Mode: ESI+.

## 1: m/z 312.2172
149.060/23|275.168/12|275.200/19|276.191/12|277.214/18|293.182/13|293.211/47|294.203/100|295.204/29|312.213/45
Tentative composition C17H30NO4+. tR 4.5 min.

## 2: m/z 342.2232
105.034/14 C7H5O+|163.075/100 C10H11O2+|164.079/13|189.106/10|277.221/17|295.190/14 C17H27O4+|295.224/27|298.238/11 C17H32NO3+|325.199/18 C18H29O5+|342.227/62 C18H32NO5+ (precursor)
Tentative composition C18H32NO5+. This scan alone may not settle the call. tR 4.6 min.
Ranked candidates for C18H28O5 [M+NH4]+: CC(C)OCC(C)OCCOCC(C)OC(=O)c1ccccc1 0.14; none of these 0.86

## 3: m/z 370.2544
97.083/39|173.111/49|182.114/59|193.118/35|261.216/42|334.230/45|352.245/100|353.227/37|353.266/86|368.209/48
Neutral losses: NH3 to 353.227, H2O to 352.245. No formula scored well. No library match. tR 4.6 min.

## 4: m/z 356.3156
168.138/8 C10H18NO+|184.200/8|186.150/10 C10H20NO2+|224.196/9|242.211/100 C14H28NO2+|243.216/17|354.102/11|354.234/9|354.290/8|356.315/83 C21H42NO3+ (precursor)
Tentative composition C21H42NO3+. tR 4.6 min.
Ranked candidates for C21H41NO3 [M+H]+: 2-[[(E)-2-hydroxyoct-4-enyl]-dipentylazaniumyl]propanoate, CCCC=CCC(O)C[N+](CCCCC)(CCCCC)C(C)C(=O)[O-] 0.12; 2-[2-hydroxyoct-7-enyl(dipentyl)azaniumyl]propanoate, C=CCCCCC(O)C[N+](CCCCC)(CCCCC)C(C)C(=O)[O-] 0.12; 2-[[(E)-2-hydroxyoct-6-enyl]-dipentylazaniumyl]propanoate, CC=CCCCC(O)C[N+](CCCCC)(CCCCC)C(C)C(=O)[O-] 0.11; 2-[[(E)-2-hydroxyoct-3-enyl]-dipentylazaniumyl]propanoate, CCCCC=CC(O)C[N+](CCCCC)(CCCCC)C(C)C(=O)[O-] 0.09; 2-[[(E)-2-hydroxyoct-5-enyl]-dipentylazaniumyl]propanoate, CCC=CCCC(O)C[N+](CCCCC)(CCCCC)C(C)C(=O)[O-] 0.08; none of these 0.48

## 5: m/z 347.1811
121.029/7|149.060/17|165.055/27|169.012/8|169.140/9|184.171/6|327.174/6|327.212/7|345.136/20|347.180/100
Tentative composition C18H28NaO5+. Another ion of the same compound would help confirm this. tR 4.6 min.

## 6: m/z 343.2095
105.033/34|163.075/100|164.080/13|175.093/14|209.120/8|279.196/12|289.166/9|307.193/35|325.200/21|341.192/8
Neutral losses: H2O to 325.200, CH2O2 + H2O to 279.196. Tentative formulas, best first: C19H27N4O2+ 0.09. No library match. tR 4.6 min.

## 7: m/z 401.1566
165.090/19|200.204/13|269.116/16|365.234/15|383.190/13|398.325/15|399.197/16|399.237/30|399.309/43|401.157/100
Neutral losses: C5H8O4 to 269.116. No formula scored well. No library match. tR 4.6 min.

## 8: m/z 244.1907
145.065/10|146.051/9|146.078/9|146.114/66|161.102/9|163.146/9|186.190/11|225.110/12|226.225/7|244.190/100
No formula scored well. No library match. tR 4.7 min.

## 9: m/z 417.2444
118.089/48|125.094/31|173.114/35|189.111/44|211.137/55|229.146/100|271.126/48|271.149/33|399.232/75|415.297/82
Neutral losses: H2O to 399.232. No formula scored well. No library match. tR 5.0 min.

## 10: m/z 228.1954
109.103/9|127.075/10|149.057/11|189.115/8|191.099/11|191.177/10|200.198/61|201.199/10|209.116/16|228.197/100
Tentative composition C13H26NO2+. tR 5.1 min.

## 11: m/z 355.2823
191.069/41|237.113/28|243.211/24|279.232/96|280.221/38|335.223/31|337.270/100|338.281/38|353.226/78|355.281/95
Tentative composition C21H39O4+. tR 5.1 min.

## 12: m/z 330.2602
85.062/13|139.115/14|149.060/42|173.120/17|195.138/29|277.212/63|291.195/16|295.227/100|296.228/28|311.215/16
Tentative composition C18H36NO4+. Some main peaks are unassigned, so the spectrum may be mixed. tR 5.2 min.

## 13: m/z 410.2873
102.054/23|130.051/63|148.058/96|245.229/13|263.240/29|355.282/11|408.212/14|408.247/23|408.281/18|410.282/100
Small ions: 102.054 C4H8NO2+. No formula scored well. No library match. tR 5.2 min.

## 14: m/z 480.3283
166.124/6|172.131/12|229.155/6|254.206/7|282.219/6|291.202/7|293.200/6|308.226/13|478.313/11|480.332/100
No formula scored well. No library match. tR 5.5 min.

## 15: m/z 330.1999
107.080/6|149.060/100 C9H9O2+|163.074/22|164.079/6|165.051/6 C7H10NaO3+|251.201/5|293.213/10 C18H29O3+|294.214/8|297.243/7|315.129/7
Likely formula C18H29NO3 ([M+Na]+, ion C18H29NNaO3+). Another ion of the same compound would help confirm this. tR 5.7 min.

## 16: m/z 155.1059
83.089/5|95.087/5 C7H11+|99.048/6|109.087/10|109.103/39 C8H13+|110.111/6|113.055/14|119.085/11 C9H11+|144.855/5|155.105/100 C9H15O2+ (precursor)
Likely formula C9H14O2 ([M+H]+, ion C9H15O2+). tR 5.7 min.
Ranked candidates for C9H14O2 [M+H]+: Boschnialactone, CC1CCC2CC(=O)OCC12 0.10; 3-methyl-3-prop-2-enyloxan-2-one, C=CCC1(C)CCCOC1=O 0.07; (2-Hydroxymethyl-cyclohexyl)-acetic acid lactone, O=C1CC2CCCCC2CO1 0.06; none of these 0.77

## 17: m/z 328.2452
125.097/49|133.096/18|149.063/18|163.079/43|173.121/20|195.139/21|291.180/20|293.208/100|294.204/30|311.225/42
Tentative composition C18H34NO4+. Another ion of the same compound would help confirm this. tR 5.8 min.

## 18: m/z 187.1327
81.070/6 C6H9+|85.064/9 C5H9O+|101.865/7|123.080/5 C8H11O+|123.119/12|133.084/6 C6H13O3+|151.110/7|169.098/7|169.124/26 C10H17O2+|187.131/100 C10H19O3+ (precursor)
Likely formula C10H18O3 ([M+H]+, ion C10H19O3+). tR 6.2 min.
Ranked candidates for C10H18O3 [M+H]+: 10-oxocapric acid, O=CCCCCCCCCC(=O)O 0.12; 4-heptyl-4-hydroxyoxetan-2-one, CCCCCCCC1(O)CC(=O)O1 0.04; none of these 0.84

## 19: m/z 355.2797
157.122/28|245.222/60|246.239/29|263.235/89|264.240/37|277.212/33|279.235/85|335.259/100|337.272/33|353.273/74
Tentative composition C21H39O4+. This scan alone may not settle the call. tR 6.3 min.

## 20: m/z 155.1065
85.063/9 C5H9O+|95.079/13|99.082/6 C6H11O+|109.063/9|109.101/100 C8H13+|110.111/7|111.069/8|119.064/9|137.090/8|137.102/8
Likely formula C9H14O2 ([M+H]+, ion C9H15O2+). tR 6.3 min.

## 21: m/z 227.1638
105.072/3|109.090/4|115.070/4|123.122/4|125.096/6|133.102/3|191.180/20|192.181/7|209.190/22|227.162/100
Tentative composition C13H23O3+. The call may need more than this one scan. tR 6.4 min.

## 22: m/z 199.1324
87.045/24 C4H7O2+|95.086/25 C7H11+|125.050/4|129.057/3|141.077/4|141.093/7 C8H13O2+|143.096/3|153.064/3|163.127/3|199.134/100 C11H19O3+ (precursor)
Tentative composition C11H19O3+. tR 6.5 min.

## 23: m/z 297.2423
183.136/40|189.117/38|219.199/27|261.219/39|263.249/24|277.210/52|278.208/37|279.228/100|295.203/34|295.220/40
Tentative composition C18H33O3+. Some main peaks are unassigned, so the spectrum may be mixed. tR 6.8 min.

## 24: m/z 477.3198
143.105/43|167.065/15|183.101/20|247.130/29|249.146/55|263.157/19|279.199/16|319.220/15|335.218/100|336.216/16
No formula scored well. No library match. tR 7.0 min.

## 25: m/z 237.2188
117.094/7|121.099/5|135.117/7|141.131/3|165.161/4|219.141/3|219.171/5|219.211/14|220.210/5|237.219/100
Tentative composition C16H29O+. tR 7.1 min.

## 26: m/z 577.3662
223.097/24 C12H15O4+|239.087/100|295.232/47|296.224/29|297.125/21|337.104/22|361.273/75|365.143/19|575.408/40|575.464/25
Tentative composition C31H54NaO8+. Another ion of the same compound would help confirm this. tR 7.2 min.

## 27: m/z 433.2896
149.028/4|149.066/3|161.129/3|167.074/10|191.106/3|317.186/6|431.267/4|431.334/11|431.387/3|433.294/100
No formula scored well. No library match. tR 7.2 min.

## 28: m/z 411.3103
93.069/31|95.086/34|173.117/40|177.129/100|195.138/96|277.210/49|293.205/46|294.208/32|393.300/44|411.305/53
Tentative composition C24H43O5+. Some main peaks are unassigned, so the spectrum may be mixed. tR 7.2 min.

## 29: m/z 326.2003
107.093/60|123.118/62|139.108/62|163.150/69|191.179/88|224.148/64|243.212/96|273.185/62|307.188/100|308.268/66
Small ions: 123.118 C9H15+. No formula scored well. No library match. tR 7.4 min.

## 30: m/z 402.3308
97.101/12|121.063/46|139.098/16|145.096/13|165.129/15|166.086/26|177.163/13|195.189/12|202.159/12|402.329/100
Small ions: 165.129 C11H17O+, 97.101 C7H13+. No formula scored well. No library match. tR 7.5 min.

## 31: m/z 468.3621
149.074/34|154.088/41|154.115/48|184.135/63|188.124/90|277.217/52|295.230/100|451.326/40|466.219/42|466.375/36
Small ions: 154.088 C8H12NO2+. No formula scored well. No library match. tR 7.5 min.

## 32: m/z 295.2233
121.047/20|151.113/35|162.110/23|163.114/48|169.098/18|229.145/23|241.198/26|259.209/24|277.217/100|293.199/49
No formula scored well. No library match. tR 7.5 min.

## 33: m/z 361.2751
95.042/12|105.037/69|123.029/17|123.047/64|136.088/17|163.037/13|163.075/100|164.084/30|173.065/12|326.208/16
Tentative formulas, best first: C20H41O3S+ 0.14. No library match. tR 7.6 min.

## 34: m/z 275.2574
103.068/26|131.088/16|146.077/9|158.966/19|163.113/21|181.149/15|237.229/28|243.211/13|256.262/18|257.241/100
Tentative composition C16H35O3+. Another ion of the same compound would help confirm this. Some main peaks are unassigned, so the spectrum may be mixed. tR 7.6 min.

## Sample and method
Source given for the study: environmental samples
Mass spectrometer: maXis
Study design: Soil swabs were collected near human cadavers placed outdoors at three facilities across four seasons to follow metabolite changes during decomposition. Blank swabs and solvent blanks were included.
Run details: method: reverse phase C18, positive ESI, maXis II; setting: semi-arid steppe facility; treatment: cadaver decomposition; material: soil swab near human cadaver
Study: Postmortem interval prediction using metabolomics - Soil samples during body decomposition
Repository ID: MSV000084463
